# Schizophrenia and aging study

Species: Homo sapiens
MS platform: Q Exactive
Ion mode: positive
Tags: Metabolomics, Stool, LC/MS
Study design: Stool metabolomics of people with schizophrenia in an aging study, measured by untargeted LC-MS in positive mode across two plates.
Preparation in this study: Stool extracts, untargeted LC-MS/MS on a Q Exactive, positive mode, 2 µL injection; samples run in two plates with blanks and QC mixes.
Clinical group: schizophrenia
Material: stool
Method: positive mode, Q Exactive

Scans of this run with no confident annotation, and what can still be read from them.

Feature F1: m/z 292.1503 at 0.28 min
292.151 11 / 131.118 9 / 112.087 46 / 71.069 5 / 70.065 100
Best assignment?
Ion formula probably C11H22N3O6+. This ion alone may not settle the call.
Annotated peaks: 70.065 = C4H8N+; 112.087 = C5H10N3+; 131.118 = C6H15N2O+; 292.151 = C11H22N3O6+ (precursor)

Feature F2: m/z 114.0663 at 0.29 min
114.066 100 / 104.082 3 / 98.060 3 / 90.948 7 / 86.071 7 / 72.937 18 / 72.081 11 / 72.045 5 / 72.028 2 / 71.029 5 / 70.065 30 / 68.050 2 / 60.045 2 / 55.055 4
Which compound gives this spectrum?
The ion is C4H8N3O+.

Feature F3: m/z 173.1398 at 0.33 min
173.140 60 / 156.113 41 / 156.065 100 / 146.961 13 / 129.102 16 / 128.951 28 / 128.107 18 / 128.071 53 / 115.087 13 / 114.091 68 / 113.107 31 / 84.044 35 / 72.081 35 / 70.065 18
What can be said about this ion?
Ion formula probably C7H17N4O+.
Annotated peaks: 70.065 = C4H8N+; 72.081 = C4H10N+; 84.044 = C4H6NO+ (loss of C3H11N3); 113.107 = C6H13N2+ (loss of CH4N2O); 114.091 = C6H12NO+ (loss of CH5N3); 115.087 = C5H11N2O+ (loss of C2H6N2); 129.102 = C6H13N2O+ (loss of CH4N2); 156.113 = C7H14N3O+ (loss of NH3); 173.140 = C7H17N4O+ (precursor)

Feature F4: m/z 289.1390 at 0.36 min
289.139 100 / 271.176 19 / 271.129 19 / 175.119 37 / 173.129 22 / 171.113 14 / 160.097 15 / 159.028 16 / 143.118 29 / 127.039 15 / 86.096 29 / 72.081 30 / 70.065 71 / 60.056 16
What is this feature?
Ion formula probably C12H21N2O6+. This spectrum alone may not be enough to confirm it.
Annotated peaks: 70.065 = C4H8N+; 72.081 = C4H10N+; 86.096 = C5H12N+; 127.039 = C6H7O3+; 143.118 = C7H15N2O+; 160.097 = C7H14NO3+; 171.113 = C8H15N2O2+; 173.129 = C8H17N2O2+; 271.129 = C12H19N2O5+ (loss of H2O); 289.139 = C12H21N2O6+ (precursor)

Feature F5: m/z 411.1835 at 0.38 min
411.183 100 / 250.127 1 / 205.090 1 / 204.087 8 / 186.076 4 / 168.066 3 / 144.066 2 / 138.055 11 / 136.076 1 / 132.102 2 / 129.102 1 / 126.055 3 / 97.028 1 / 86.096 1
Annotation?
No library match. No confident formula. Fragments with one fitting formula: 168.066 C8H10NO3+, 144.066 C6H10NO3+, 138.055 C7H8NO2+, 136.076 C8H10NO+, 132.102 C6H14NO2+, 129.102 C6H13N2O+, 126.055 C6H8NO2+, 97.028 C5H5O2+, 86.096 C5H12N+.

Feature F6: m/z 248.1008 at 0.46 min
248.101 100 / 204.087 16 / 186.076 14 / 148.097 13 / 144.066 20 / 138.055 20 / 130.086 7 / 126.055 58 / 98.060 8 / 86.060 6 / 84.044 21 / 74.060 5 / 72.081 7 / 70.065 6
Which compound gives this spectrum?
C10H15N3NaO3+; most likely C10H15N3O3 as [M+Na]+. No structure assigned. This ion alone may not settle the call.
Annotated peaks: 70.065 = C4H8N+; 72.081 = C4H10N+; 74.060 = C3H8NO+; 84.044 = C4H6NO+; 86.060 = C4H8NO+; 98.060 = C5H8NO+; 126.055 = C6H8NO2+; 130.086 = C6H12NO2+; 138.055 = C7H8NO2+; 144.066 = C6H10NO3+; 148.097 = C6H14NO3+; 186.076 = C9H11N2NaO+•; 204.087 = C9H13N2NaO2+•; 248.101 = C10H15N3NaO3+ (precursor)

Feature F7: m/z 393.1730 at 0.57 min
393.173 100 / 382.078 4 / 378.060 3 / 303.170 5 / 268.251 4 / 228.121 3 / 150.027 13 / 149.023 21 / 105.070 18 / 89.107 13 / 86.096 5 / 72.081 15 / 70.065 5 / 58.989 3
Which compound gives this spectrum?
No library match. No confident formula. Fragments with one fitting formula: 105.070 C8H9+, 89.107 C4H13N2+, 86.096 C5H12N+, 72.081 C4H10N+, 70.065 C4H8N+. Commonly read as 86.096 (leucine or isoleucine immonium), 70.065 (proline immonium), though other structures fit.

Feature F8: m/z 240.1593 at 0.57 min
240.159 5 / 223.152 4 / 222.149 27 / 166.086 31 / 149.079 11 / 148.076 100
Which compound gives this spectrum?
Best structure, with high confidence: Salbutamol, CC(C)(C)NCC(O)c1ccc(O)c(CO)c1 (C13H21NO3, [M+H]+). Much of the strong signal is not assigned to this ion.

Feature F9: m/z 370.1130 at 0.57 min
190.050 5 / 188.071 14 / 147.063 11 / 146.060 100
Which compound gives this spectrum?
C16H20NO9+; most likely C16H19NO9 as [M+H]+. No structure assigned.
Annotated peaks: 146.060 = C9H8NO+; 188.071 = C11H10NO2+; 190.050 = C10H8NO3+
Candidates for C16H19NO9 [M+H]+, with the chance of each: O=C(O)CC1(O)C(=O)N(C2OC(CO)C(O)C(O)C2O)c2ccccc21 (0.09); O=C(O)CC1(OC2OC(CO)C(O)C(O)C2O)C(=O)Nc2ccccc21 (0.05); not listed (0.86)

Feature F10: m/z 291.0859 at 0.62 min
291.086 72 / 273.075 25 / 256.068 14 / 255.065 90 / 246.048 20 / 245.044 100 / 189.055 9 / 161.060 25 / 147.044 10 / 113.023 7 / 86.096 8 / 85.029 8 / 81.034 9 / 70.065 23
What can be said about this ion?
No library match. No confident formula. Neutral losses: H2O to 273.075, 2 H2O to 255.065, C2H6O to 245.044. Fragments with one fitting formula: 113.023 C5H5O3+, 86.096 C5H12N+, 85.029 C4H5O2+, 81.034 C5H5O+, 70.065 C4H8N+. Commonly read as 70.065 (proline immonium), though other structures fit.

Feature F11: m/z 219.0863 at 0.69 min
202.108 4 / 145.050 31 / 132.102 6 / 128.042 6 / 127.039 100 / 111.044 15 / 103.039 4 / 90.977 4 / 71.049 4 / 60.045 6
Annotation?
C9H15O6+; most likely C9H14O6 as [M+H]+. No structure assigned.
Annotated peaks: 71.049 = C4H7O+; 103.039 = C4H7O3+; 111.044 = C6H7O2+; 127.039 = C6H7O3+ (loss of C3H8O3); 145.050 = C6H9O4+ (loss of C3H6O2)

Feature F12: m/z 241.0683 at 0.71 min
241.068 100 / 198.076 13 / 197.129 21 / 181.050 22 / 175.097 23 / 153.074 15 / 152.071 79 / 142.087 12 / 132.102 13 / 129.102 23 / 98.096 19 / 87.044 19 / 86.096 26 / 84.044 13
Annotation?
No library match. No confident formula. Fragments with one fitting formula: 87.044 C4H7O2+, 84.044 C4H6NO+. Commonly read as 84.044 (glutamate or glutamine fragment), though other structures fit.

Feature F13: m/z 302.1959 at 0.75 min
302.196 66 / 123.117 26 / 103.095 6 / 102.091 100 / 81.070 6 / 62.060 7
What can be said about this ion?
[M+H]+ of C15H27NO5; best candidate, uncertain: CC1(C)CC(OC(=O)CCC(=O)O)CC(C)(C)N1CCO.
Annotated peaks: 62.060 = C2H8NO+; 81.070 = C6H9+; 102.091 = C5H12NO+; 123.117 = C9H15+; 302.196 = C15H28NO5+ (precursor)
Candidates for C15H27NO5 [M+H]+, with the chance of each: CC1(C)CC(OC(=O)CCC(=O)O)CC(C)(C)N1CCO (0.66); CC1(C)CC(O)CC(C)(C)N1CCOC(=O)CCC(=O)O (0.05); CCON1C(C)(C)CC(OC(=O)CCC(=O)O)CC1(C)C (0.04); CC(O)N1C(C)(C)CC(OC(=O)CCC(=O)O)CC1(C)C (0.03); not listed (0.22)

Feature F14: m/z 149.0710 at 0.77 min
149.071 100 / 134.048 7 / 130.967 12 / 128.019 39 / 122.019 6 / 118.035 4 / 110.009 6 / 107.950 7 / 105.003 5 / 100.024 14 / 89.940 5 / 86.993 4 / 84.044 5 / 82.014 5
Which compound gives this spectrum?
Ion formula probably C8H9N2O+. This spectrum alone may not be enough to confirm it.

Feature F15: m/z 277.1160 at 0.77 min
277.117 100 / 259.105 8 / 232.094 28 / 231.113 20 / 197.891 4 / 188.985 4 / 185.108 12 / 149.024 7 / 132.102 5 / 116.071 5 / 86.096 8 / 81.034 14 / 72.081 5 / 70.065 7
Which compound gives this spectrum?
Ion formula probably C12H18N2NaO4+. This ion alone may not settle the call.
Annotated peaks: 70.065 = C4H8N+; 72.081 = C4H10N+; 81.034 = C5H5O+; 86.096 = C5H12N+; 116.071 = C5H10NO2+; 132.102 = C6H14NO2+; 149.024 = C8H5O3+; 185.108 = C12H13N2+ (loss of H5NaO4); 232.094 = C11H15NNaO3+ (loss of CH3NO); 259.105 = C12H16N2NaO3+ (loss of H2O); 277.117 = C12H18N2NaO4+ (precursor)

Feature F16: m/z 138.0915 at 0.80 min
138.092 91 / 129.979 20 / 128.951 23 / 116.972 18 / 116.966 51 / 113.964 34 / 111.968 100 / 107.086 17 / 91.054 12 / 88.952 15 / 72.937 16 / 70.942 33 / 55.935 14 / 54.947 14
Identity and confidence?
The ion is C8H12NO+. A better scan would help confirm this. Much of the strong signal is not assigned to this ion.

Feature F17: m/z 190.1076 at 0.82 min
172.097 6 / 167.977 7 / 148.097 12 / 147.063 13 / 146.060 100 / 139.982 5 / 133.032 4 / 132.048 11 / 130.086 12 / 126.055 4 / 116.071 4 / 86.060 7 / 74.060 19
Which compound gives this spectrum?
Ion formula probably C8H16NO4+. Much of the strong signal is not assigned to this ion.

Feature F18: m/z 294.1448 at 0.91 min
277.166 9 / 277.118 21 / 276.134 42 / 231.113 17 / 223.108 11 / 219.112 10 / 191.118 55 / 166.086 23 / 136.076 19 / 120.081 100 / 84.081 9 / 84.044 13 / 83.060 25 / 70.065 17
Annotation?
[M+H]+ of C14H19N3O4; a weak lead is Gln-Phe, NC(=O)CCC(N)C(=O)NC(Cc1ccccc1)C(=O)O or something close to it.
Annotated peaks: 70.065 = C4H8N+; 83.060 = C4H7N2+; 84.044 = C4H6NO+; 84.081 = C5H10N+; 120.081 = C8H10N+; 136.076 = C8H10NO+; 166.086 = C9H12NO2+; 191.118 = C11H15N2O+; 219.112 = C12H15N2O2+ (loss of C2H5NO2); 223.108 = C11H15N2O3+ (loss of C3H5NO); 231.113 = C13H15N2O2+ (loss of CH5NO2); 276.134 = C14H18N3O3+ (loss of H2O); 277.118 = C14H17N2O4+ (loss of NH3)
Candidates for C14H19N3O4 [M+H]+, with the chance of each: Gln-Phe, NC(=O)CCC(N)C(=O)NC(Cc1ccccc1)C(=O)O (0.60); not listed (0.40)

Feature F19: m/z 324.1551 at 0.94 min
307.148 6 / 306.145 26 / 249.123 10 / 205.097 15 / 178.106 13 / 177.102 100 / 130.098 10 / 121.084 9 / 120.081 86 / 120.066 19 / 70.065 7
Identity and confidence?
[M+H]+ of C15H21N3O5; a weak lead is Gly-Phe-Thr, CC(O)C(NC(=O)C(Cc1ccccc1)NC(=O)CN)C(=O)O or something close to it.
Annotated peaks: 70.065 = C4H8N+; 120.066 = C4H10NO3+; 120.081 = C8H10N+; 130.098 = C5H12N3O+; 177.102 = C10H13N2O+; 205.097 = C11H13N2O2+; 249.123 = C13H17N2O3+ (loss of C2H5NO2); 306.145 = C15H20N3O4+ (loss of H2O)
Candidates for C15H21N3O5 [M+H]+, with the chance of each: Gly-Phe-Thr, CC(O)C(NC(=O)C(Cc1ccccc1)NC(=O)CN)C(=O)O (0.60); Phe-Gly-Thr, CC(O)C(NC(=O)CNC(=O)C(N)Cc1ccccc1)C(=O)O (0.05); not listed (0.35)

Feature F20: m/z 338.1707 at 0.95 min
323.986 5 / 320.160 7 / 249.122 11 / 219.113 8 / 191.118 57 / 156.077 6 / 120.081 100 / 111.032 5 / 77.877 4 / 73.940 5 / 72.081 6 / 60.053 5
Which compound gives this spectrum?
[M+H]+ of C16H23N3O5; a weak lead is Ala-Phe-Thr, CC(N)C(=O)NC(Cc1ccccc1)C(=O)NC(C(=O)O)C(C)O or something close to it.
Annotated peaks: 72.081 = C4H10N+; 120.081 = C8H10N+; 156.077 = C6H10N3O2+; 191.118 = C11H15N2O+; 219.113 = C12H15N2O2+; 249.122 = C13H17N2O3+ (loss of C3H7NO2); 320.160 = C16H22N3O4+ (loss of H2O)
Candidates for C16H23N3O5 [M+H]+, with the chance of each: Ala-Phe-Thr, CC(N)C(=O)NC(Cc1ccccc1)C(=O)NC(C(=O)O)C(C)O (0.15); not listed (0.85)

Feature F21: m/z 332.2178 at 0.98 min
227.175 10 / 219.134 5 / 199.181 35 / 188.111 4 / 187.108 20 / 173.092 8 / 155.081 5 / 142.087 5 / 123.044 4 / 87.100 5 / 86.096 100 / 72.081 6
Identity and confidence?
C15H30N3O5+; most likely C15H29N3O5 as [M+H]+. No structure assigned.
Annotated peaks: 72.081 = C4H10N+; 86.096 = C5H12N+; 123.044 = C7H7O2+; 142.087 = C7H12NO2+; 155.081 = C7H11N2O2+; 173.092 = C7H13N2O3+; 187.108 = C8H15N2O3+; 199.181 = C11H23N2O+; 219.134 = C9H19N2O4+; 227.175 = C12H23N2O2+
Candidates for C15H29N3O5 [M+H]+, with the chance of each: Ile-Ile-Ser, CCC(C)C(N)C(=O)NC(C(=O)NC(CO)C(=O)O)C(C)CC (0.09); Ile-Leu-Ser, CCC(C)C(N)C(=O)NC(CC(C)C)C(=O)NC(CO)C(=O)O (0.08); Leu-Ile-Ser, CCC(C)C(NC(=O)C(N)CC(C)C)C(=O)NC(CO)C(=O)O (0.07); Leu-Leu-Ser, CC(C)CC(N)C(=O)NC(CC(C)C)C(=O)NC(CO)C(=O)O (0.05); not listed (0.71)

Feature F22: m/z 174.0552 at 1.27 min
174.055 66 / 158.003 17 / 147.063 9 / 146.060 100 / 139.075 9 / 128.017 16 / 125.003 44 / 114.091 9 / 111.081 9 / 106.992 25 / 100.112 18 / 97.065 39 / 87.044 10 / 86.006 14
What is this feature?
C10H8NO2+; most likely C10H7NO2 as [M+H]+. No structure assigned.

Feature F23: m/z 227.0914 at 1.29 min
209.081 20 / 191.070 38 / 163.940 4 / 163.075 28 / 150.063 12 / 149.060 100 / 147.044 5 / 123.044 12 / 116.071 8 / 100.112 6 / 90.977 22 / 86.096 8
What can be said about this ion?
[M+H]+ of C11H14O5; a weak lead is 4-Hydroxy-5-(3,5-dihydroxyphenyl)valeric acid, O=C(O)CCC(O)Cc1cc(O)cc(O)c1 or something close to it.
Annotated peaks: 123.044 = C7H7O2+; 147.044 = C9H7O2+ (loss of C2H8O3); 149.060 = C9H9O2+ (loss of C2H6O3); 163.075 = C10H11O2+ (loss of CH2O2 + H2O); 191.070 = C11H11O3+ (loss of 2 H2O); 209.081 = C11H13O4+ (loss of H2O)
Candidates for C11H14O5 [M+H]+, with the chance of each: 4-Hydroxy-5-(3,5-dihydroxyphenyl)valeric acid, O=C(O)CCC(O)Cc1cc(O)cc(O)c1 (0.40); 4-(2,4-dihydroxyphenyl)-4-hydroxypentanoic acid, CC(O)(CCC(=O)O)c1ccc(O)cc1O (0.05); 4-(3,5-dihydroxyphenyl)-4-hydroxypentanoic acid, CC(O)(CCC(=O)O)c1cc(O)cc(O)c1 (0.05); not listed (0.50)

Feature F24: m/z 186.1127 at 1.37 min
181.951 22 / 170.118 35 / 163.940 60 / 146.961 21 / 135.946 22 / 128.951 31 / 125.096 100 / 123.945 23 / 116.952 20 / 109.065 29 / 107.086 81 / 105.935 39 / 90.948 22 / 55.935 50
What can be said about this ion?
Ion formula probably C9H16NO3+. This spectrum alone may not be enough to confirm it. Much of the strong signal is not assigned to this ion.

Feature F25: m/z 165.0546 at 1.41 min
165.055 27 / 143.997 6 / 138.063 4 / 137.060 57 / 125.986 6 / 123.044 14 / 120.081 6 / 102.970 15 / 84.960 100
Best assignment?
The ion is C9H9O3+. This ion alone may not settle the call. Much of the strong signal is not assigned to this ion.

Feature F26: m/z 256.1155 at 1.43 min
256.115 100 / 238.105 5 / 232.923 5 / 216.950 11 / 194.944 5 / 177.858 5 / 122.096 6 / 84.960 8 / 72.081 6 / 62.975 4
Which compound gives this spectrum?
The ion is C10H19NNaO5+. A better scan would help confirm this.

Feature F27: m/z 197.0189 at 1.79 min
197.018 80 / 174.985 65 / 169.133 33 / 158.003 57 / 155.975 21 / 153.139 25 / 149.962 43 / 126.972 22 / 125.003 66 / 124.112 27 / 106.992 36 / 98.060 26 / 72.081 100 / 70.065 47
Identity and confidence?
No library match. No confident formula.

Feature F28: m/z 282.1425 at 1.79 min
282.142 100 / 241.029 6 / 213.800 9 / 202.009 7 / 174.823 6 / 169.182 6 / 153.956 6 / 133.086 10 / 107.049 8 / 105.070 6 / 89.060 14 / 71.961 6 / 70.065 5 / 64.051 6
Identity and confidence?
Ion formula probably C11H21N3NaO4+. This ion alone may not settle the call.

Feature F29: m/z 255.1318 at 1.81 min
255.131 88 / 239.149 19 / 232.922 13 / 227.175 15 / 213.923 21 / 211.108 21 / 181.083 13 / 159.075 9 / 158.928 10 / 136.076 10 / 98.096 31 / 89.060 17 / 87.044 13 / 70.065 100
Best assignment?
Ion formula probably C10H20N2NaO4+. This ion alone may not settle the call.
Annotated peaks: 70.065 = C4H8N+; 87.044 = C4H7O2+; 89.060 = C4H9O2+; 98.096 = C6H12N+; 136.076 = C8H10NO+; 159.075 = C4H12N2NaO3+ (loss of C6H8O); 181.083 = C8H14NaO3+ (loss of C2H6N2O); 255.131 = C10H20N2NaO4+ (precursor)
